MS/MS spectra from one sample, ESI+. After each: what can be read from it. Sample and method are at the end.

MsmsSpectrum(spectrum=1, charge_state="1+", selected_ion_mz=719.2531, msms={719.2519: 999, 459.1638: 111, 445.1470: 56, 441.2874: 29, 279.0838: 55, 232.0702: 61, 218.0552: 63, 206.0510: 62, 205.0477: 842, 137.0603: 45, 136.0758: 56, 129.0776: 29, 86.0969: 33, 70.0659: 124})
By mass alone: 137.0603 C8H9O2+, 70.0659 C4H8N+. RT 506 s.

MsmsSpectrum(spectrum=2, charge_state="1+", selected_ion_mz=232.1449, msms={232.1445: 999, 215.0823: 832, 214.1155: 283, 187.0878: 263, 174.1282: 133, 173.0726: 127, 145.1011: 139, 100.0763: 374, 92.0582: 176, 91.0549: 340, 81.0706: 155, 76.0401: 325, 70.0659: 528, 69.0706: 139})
Losses from the precursor: C2H7N to 187.0878, C3H9N to 173.0726. By mass alone: 174.1282 C12H16N+, 100.0763 C5H10NO+, 91.0549 C7H7+, 81.0706 C6H9+, 70.0659 C4H8N+, 69.0706 C5H9+. Often a marker: 91.0549 (benzyl or tropylium), 70.0659 (proline immonium); isomers are possible. RT 507 s.

MsmsSpectrum(spectrum=3, charge_state="1+", selected_ion_mz=237.1852, msms={237.1849: (423, "C15H25O2+ precursor"), 220.1333: 999, 219.1383: 520, 201.1280: 278, 173.1330: (553, "C13H17+"), 133.1016: (350, "C10H13+"), 131.0860: 327, 107.0862: (401, "C8H11+"), 105.0706: (384, "C8H9+"), 95.0862: (436, "C7H11+"), 95.0499: (374, "C6H7O+"), 93.0706: (489, "C7H9+"), 81.0706: (458, "C6H9+"), 67.0550: (256, "C5H7+")})
Ion C15H25O2+, likely [M+H]+ of C15H24O2; structure open. RT 508 s.

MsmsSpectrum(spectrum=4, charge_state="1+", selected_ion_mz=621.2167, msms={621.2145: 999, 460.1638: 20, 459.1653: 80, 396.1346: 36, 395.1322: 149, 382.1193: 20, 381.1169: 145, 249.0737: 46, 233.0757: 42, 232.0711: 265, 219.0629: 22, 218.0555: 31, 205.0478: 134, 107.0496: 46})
Losses from the precursor: C6H10O5 to 459.1653. By mass alone: 107.0496 C7H7O+. RT 508 s.

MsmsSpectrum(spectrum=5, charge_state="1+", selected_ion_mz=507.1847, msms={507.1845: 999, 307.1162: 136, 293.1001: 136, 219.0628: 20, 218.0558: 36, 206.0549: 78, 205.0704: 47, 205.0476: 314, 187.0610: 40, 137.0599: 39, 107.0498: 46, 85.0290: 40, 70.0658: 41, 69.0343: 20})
By mass alone: 107.0498 C7H7O+, 85.0290 C4H5O2+, 70.0658 C4H8N+, 69.0343 C4H5O+. RT 508 s.

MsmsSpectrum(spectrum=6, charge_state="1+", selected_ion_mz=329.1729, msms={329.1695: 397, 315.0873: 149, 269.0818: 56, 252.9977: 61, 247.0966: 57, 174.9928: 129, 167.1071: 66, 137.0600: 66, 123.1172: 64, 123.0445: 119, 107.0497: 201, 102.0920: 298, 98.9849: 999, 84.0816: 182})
By mass alone: 123.1172 C9H15+, 123.0445 C7H7O2+, 107.0497 C7H7O+, 102.0920 C5H12NO+, 84.0816 C5H10N+. Often a marker: 84.0816 (lysine or pipecolate immonium); isomers are possible. RT 509 s.

MsmsSpectrum(spectrum=7, charge_state="1+", selected_ion_mz=616.2612, msms={210.0843: 125, 209.0814: (999, "C11H13O4+"), 193.0864: (337, "C11H13O3+"), 191.0703: (264, "C11H11O3+"), 181.0865: (209, "C10H13O3+"), 177.0551: (291, "C10H9O3+"), 161.0601: (205, "C10H9O2+"), 153.0916: (139, "C9H13O2+"), 149.0600: (477, "C9H9O2+"), 133.0655: (100, "C9H9O+"), 121.0653: (192, "C8H9O+"), 107.0498: (645, "C7H7O+"), 106.0420: (132, "C7H6O+•"), 93.0342: (99, "C6H5O+")})
[M+NH4]+ of C28H38O14; a weak lead is COc1cc(C=CCO)cc(OC)c1OC(CO)C(O)c1cc(OC)c(OC2OC(CO)C(O)C(O)C2O)c(OC)c1 or something close to it. RT 509 s.

MsmsSpectrum(spectrum=8, charge_state="1+", selected_ion_mz=291.2170, msms={255.1599: 609, 237.1490: 999, 219.1380: 440, 125.0967: (706, "C8H13O+"), 109.1016: (370, "C8H13+"), 107.0859: (411, "C8H11+"), 107.0501: (582, "C7H7O+"), 98.9847: 359, 97.0653: (419, "C6H9O+"), 95.0863: (679, "C7H11+"), 93.0708: (559, "C7H9+"), 85.0290: (408, "C4H5O2+"), 81.0708: (578, "C6H9+"), 67.0551: (523, "C5H7+")})
Ion C15H31O5+, likely [M+H]+ of C15H30O5; structure open. RT 509 s.

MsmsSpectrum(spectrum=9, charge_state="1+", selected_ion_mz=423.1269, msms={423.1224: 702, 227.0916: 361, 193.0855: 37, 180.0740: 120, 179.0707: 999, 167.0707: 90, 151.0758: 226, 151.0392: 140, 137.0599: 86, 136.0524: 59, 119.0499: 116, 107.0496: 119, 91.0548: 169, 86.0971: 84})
By mass alone: 107.0496 C7H7O+, 91.0548 C7H7+, 86.0971 C5H12N+. Often a marker: 91.0548 (benzyl or tropylium); isomers are possible. RT 509 s.

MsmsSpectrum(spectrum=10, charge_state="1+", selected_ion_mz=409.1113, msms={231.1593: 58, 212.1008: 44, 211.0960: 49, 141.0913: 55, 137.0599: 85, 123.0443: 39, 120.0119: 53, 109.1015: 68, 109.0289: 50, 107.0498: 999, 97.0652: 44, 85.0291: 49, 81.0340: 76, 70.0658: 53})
By mass alone: 141.0913 C8H13O2+, 109.1015 C8H13+, 107.0498 C7H7O+, 81.0340 C5H5O+, 70.0658 C4H8N+. RT 510 s.

MsmsSpectrum(spectrum=11, charge_state="1+", selected_ion_mz=490.2082, msms={490.2093: (999, "C25H32NO9+ precursor"), 473.2624: 47, 312.1318: 79, 311.1285: (349, "C19H19O4+"), 294.1226: 47, 293.1184: (164, "C19H17O3+"), 285.1130: (51, "C17H17O4+"), 279.1022: (154, "C18H15O3+"), 251.1073: (49, "C17H15O2+"), 103.0397: (65, "C4H7O3+"), 89.0605: (51, "C4H9O2+"), 85.0292: (122, "C4H5O2+"), 70.0660: (123, "C4H8N+"), 69.0342: (44, "C4H5O+")})
Tentative composition C25H32NO9+. RT 510 s.

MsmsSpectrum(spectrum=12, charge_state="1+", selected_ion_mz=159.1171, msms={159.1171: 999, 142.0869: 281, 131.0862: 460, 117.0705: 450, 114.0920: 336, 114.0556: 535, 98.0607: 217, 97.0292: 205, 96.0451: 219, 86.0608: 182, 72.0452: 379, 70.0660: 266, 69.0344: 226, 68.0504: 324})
Losses from the precursor: C2H4 to 131.0862, C3H6 to 117.0705. By mass alone: 131.0862 C10H11+, 117.0705 C9H9+. RT 510 s.

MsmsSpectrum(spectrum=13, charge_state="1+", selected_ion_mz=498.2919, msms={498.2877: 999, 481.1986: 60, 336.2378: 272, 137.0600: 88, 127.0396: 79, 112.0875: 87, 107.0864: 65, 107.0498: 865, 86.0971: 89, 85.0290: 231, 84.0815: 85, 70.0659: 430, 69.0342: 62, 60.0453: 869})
By mass alone: 127.0396 C6H7O3+, 112.0875 C5H10N3+, 107.0864 C8H11+, 107.0498 C7H7O+, 86.0971 C5H12N+, 85.0290 C4H5O2+, 84.0815 C5H10N+, 70.0659 C4H8N+, 69.0342 C4H5O+. Often a marker: 70.0659 (proline immonium); isomers are possible. RT 510 s.

MsmsSpectrum(spectrum=14, charge_state="1+", selected_ion_mz=420.2235, msms={420.2227: (751, "C19H34NO9+ precursor"), 279.0982: 428, 179.0717: (239, "C10H11O3+"), 155.0703: (223, "C8H11O3+"), 137.0599: (266, "C8H9O2+"), 135.0559: 216, 127.0396: (321, "C6H7O3+"), 109.0291: (213, "C6H5O2+"), 107.0610: 682, 107.0500: (232, "C7H7O+"), 97.0289: (207, "C5H5O2+"), 85.0292: (408, "C4H5O2+"), 84.0816: 248, 70.0660: 999})
Tentative composition C19H34NO9+. RT 511 s.

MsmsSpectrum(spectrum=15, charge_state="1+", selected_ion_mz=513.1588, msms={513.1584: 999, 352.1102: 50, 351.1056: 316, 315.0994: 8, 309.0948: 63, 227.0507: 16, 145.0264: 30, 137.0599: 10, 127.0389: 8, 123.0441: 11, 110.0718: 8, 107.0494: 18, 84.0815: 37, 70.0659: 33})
By mass alone: 107.0494 C7H7O+, 84.0815 C5H10N+. RT 512 s.

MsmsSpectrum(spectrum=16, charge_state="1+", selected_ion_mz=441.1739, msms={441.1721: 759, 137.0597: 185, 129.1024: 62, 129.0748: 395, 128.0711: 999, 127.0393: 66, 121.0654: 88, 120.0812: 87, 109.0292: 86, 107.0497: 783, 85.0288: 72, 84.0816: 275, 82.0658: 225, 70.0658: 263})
By mass alone: 129.1024 C6H13N2O+, 128.0711 C6H10NO2+, 127.0393 C6H7O3+, 121.0654 C8H9O+, 120.0812 C8H10N+, 109.0292 C6H5O2+, 107.0497 C7H7O+, 85.0288 C4H5O2+, 84.0816 C5H10N+, 82.0658 C5H8N+, 70.0658 C4H8N+. Often a marker: 84.0816 (lysine or pipecolate immonium), 70.0658 (proline immonium); isomers are possible. RT 513 s.

MsmsSpectrum(spectrum=17, charge_state="1+", selected_ion_mz=426.2129, msms={426.2148: (646, "C21H32NO8+ precursor"), 290.1393: (110, "C16H20NO4+"), 187.0609: (69, "C8H11O5+"), 137.0601: (625, "C8H9O2+"), 127.0393: (130, "C6H7O3+"), 123.0447: (385, "C7H7O2+"), 121.0656: (214, "C8H9O+"), 114.0918: (68, "C6H12NO+"), 109.0290: (167, "C6H5O2+"), 107.0497: (999, "C7H7O+"), 98.0972: (559, "C6H12N+"), 85.0289: (130, "C4H5O2+"), 84.0814: (164, "C5H10N+"), 70.0660: (226, "C4H8N+")})
Tentative composition C21H32NO8+. RT 513 s.

MsmsSpectrum(spectrum=18, charge_state="1+", selected_ion_mz=227.1281, msms={227.1281: (347, "C12H19O4+ precursor"), 209.1670: 215, 177.0549: 137, 168.0756: 116, 167.0707: (790, "C9H11O3+"), 155.0708: (112, "C8H11O3+"), 149.0601: (112, "C9H9O2+"), 114.0918: 110, 111.0445: (154, "C6H7O2+"), 107.0862: (161, "C8H11+"), 100.1128: 999, 95.0864: (114, "C7H11+"), 93.0704: (144, "C7H9+"), 79.0550: (121, "C6H7+")})
Ion formula C12H19O4+; adduct and structure open. May be an in-source fragment. RT 514 s.

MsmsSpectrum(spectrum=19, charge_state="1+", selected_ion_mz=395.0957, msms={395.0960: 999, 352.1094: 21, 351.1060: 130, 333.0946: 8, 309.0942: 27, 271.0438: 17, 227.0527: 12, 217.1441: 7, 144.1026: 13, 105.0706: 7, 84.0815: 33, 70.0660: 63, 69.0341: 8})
Losses from the precursor: CO2 to 351.1060. By mass alone: 144.1026 C7H14NO2+, 105.0706 C8H9+, 84.0815 C5H10N+, 69.0341 C4H5O+. Often a marker: 84.0815 (lysine or pipecolate immonium); isomers are possible. RT 514 s.

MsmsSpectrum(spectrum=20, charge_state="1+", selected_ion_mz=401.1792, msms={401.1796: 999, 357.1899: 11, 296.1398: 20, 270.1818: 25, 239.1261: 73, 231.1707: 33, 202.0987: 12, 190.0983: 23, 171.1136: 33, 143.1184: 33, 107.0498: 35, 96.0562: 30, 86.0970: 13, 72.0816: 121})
Losses from the precursor: C6H10O5 to 239.1261. By mass alone: 171.1136 C8H15N2O2+, 143.1184 C7H15N2O+, 107.0498 C7H7O+, 96.0562 C4H6N3+, 86.0970 C5H12N+. RT 515 s.

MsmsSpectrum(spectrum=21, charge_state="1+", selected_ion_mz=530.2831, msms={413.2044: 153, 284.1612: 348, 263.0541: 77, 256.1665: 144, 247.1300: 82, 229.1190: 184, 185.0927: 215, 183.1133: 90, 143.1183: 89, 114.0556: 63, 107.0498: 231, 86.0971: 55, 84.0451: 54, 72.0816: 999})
By mass alone: 143.1183 C7H15N2O+, 114.0556 C5H8NO2+, 107.0498 C7H7O+, 86.0971 C5H12N+, 84.0451 C4H6NO+. RT 515 s.

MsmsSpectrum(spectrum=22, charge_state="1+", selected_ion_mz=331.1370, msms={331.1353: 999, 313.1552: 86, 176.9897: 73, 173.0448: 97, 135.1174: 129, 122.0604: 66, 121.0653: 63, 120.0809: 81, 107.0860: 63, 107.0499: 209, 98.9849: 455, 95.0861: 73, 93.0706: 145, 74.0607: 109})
By mass alone: 135.1174 C10H15+, 122.0604 C7H8NO+, 121.0653 C8H9O+, 107.0860 C8H11+, 107.0499 C7H7O+, 95.0861 C7H11+, 93.0706 C7H9+, 74.0607 C3H8NO+. RT 515 s.

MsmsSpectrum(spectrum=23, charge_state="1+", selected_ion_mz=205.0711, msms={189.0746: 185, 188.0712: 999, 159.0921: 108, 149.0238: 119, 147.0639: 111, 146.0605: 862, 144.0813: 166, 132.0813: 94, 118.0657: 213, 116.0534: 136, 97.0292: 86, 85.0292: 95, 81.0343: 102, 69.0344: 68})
Ion formula C8H13O6+; adduct and structure open. This scan alone may not settle the call. Much of the strong signal is not assigned to this ion. RT 516 s.

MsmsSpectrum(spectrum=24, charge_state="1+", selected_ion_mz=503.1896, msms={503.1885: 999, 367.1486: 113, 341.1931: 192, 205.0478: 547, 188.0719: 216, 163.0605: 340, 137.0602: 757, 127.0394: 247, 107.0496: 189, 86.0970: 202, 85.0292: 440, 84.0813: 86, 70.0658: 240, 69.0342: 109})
By mass alone: 127.0394 C6H7O3+, 107.0496 C7H7O+, 86.0970 C5H12N+, 85.0292 C4H5O2+, 84.0813 C5H10N+, 70.0658 C4H8N+, 69.0342 C4H5O+. Often a marker: 86.0970 (leucine or isoleucine immonium), 70.0658 (proline immonium); isomers are possible. RT 516 s.

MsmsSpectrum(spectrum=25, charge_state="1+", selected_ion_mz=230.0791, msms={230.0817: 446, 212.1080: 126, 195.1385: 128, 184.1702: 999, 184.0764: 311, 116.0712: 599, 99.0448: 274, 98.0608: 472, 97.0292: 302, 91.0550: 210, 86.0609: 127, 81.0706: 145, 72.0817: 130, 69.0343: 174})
By mass alone: 116.0712 C5H10NO2+, 99.0448 C5H7O2+, 98.0608 C5H8NO+, 97.0292 C5H5O2+, 91.0550 C7H7+, 86.0609 C4H8NO+, 81.0706 C6H9+. Often a marker: 91.0550 (benzyl or tropylium); isomers are possible. RT 516 s.

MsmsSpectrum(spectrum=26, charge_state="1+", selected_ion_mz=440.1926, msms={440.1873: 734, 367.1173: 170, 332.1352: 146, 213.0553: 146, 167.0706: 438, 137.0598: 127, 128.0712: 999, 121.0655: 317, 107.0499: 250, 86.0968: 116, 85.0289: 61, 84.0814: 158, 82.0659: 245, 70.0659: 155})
By mass alone: 128.0712 C6H10NO2+, 121.0655 C8H9O+, 107.0499 C7H7O+, 86.0968 C5H12N+, 85.0289 C4H5O2+, 84.0814 C5H10N+, 82.0659 C5H8N+, 70.0659 C4H8N+. Often a marker: 84.0814 (lysine or pipecolate immonium), 70.0659 (proline immonium); isomers are possible. RT 516 s.

MsmsSpectrum(spectrum=27, charge_state="1+", selected_ion_mz=570.2560, msms={355.1183: 187, 225.0761: (380, "C11H13O5+"), 219.1019: (502, "C13H15O3+"), 201.0561: (230, "C12H9O3+"), 183.0658: (152, "C9H11O4+"), 181.0498: (256, "C9H9O4+"), 179.0706: (219, "C10H11O3+"), 177.0552: (999, "C10H9O3+"), 167.0709: (327, "C9H11O3+"), 151.0396: (225, "C8H7O3+"), 145.0287: (244, "C9H5O2+"), 137.0599: (417, "C8H9O2+"), 107.0496: (221, "C7H7O+"), 70.0659: 142})
Ion C27H40NO12+, likely [M+NH4]+ of C27H36O12; structure open. RT 516 s.

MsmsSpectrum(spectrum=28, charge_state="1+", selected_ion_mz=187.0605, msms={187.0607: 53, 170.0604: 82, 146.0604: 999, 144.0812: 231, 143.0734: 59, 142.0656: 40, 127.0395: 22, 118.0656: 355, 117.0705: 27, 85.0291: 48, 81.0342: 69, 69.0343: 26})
Ion formula C8H11O5+; adduct and structure open. This scan alone may not settle the call. Much of the strong signal is not assigned to this ion. RT 517 s.

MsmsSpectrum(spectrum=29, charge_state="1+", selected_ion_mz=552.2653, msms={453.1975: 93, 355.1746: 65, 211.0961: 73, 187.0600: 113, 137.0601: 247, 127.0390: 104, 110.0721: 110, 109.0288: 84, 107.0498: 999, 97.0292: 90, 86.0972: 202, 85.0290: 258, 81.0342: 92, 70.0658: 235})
By mass alone: 110.0721 C5H8N3+, 109.0288 C6H5O2+, 107.0498 C7H7O+, 97.0292 C5H5O2+, 86.0972 C5H12N+, 85.0290 C4H5O2+, 81.0342 C5H5O+, 70.0658 C4H8N+. Often a marker: 86.0972 (leucine or isoleucine immonium), 70.0658 (proline immonium); isomers are possible. RT 517 s.

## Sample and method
Sample origin: Cyrtopodium glutiniferum
MS platform: Q Exactive Plus
Preparation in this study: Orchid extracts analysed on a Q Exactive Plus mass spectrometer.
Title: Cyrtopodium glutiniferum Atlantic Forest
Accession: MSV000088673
